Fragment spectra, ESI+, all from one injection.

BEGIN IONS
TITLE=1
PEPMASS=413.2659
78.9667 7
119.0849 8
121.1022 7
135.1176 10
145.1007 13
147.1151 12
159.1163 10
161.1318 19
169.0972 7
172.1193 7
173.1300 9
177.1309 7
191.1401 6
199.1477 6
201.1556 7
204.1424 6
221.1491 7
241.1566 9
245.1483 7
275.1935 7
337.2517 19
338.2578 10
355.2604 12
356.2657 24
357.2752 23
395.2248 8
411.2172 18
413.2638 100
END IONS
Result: C24H38NaO4+; most likely C24H38O4 as [M+Na]+. No structure assigned. This ion alone may not settle the call. Confidence 0.74. tR 7.7 min.
Peak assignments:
- 119.0849 C9H11+
- 145.1007 C11H13+
- 147.1151 C11H15+
- 159.1163 C12H15+
- 161.1318 C12H17+
- 191.1401 C11H20NaO+
- 199.1477 C15H19+
- 221.1491 C12H22NaO2+
- 245.1483 C14H22NaO2+
- 337.2517 C24H33O+ loss of H5NaO3
- 356.2657 C22H37NaO2+•
- 413.2638 C24H38NaO4+ precursor

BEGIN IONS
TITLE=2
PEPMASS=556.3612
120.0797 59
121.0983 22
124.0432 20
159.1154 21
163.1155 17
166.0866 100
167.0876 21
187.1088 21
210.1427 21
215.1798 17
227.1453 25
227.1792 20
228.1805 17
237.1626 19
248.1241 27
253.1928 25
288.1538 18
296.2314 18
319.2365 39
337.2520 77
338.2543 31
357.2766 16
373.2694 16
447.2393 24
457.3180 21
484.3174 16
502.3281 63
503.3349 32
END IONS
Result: Likely Phe-CA, CC(CCC(=O)NC(Cc1ccccc1)C(=O)O)C1CCC2C3C(O)CC4CC(O)CCC4(C)C3CC(O)C12C or a close isomer (C33H49NO6, [M+H]+). Class: Steroids and steroid derivatives. Confidence 0.84. tR 7.9 min.
Candidates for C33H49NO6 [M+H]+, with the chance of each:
- Phe-CA, CC(CCC(=O)NC(Cc1ccccc1)C(=O)O)C1CCC2C3C(O)CC4CC(O)CCC4(C)C3CC(O)C12C: 40%
- none of these: 60%
Peak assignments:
- 120.0797 C8H10N+
- 159.1154 C12H15+
- 166.0866 C9H12NO2+
- 215.1798 C16H23+
- 227.1792 C17H23+
- 237.1626 C18H21+
- 253.1928 C19H25+
- 337.2520 C24H33O+
- 357.2766 C24H37O2+
- 373.2694 C24H37O3+
- 457.3180 C28H43NO4+•
- 484.3174 C33H42NO2+ loss of H8O4
- 502.3281 C33H44NO3+ loss of 3 H2O
- 503.3349 C30H47O6+ loss of C3H3N

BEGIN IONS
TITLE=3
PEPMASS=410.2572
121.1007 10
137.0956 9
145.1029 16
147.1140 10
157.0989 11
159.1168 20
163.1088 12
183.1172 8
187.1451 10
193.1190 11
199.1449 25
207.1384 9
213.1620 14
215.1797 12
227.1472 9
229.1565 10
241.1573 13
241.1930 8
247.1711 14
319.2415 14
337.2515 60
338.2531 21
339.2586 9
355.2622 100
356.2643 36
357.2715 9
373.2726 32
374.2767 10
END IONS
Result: Fragments with one fitting formula: 159.1168 C12H15+, 121.1007 C9H13+. No confident formula. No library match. tR 7.8 min.

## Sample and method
Organisms in the study include: Homo sapiens, Rattus norvegicus
MS platform: maXis
Preparation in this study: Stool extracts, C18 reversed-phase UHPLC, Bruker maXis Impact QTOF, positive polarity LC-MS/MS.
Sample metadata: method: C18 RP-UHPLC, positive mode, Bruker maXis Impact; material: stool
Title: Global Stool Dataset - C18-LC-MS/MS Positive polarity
Keywords: Stool
Accession: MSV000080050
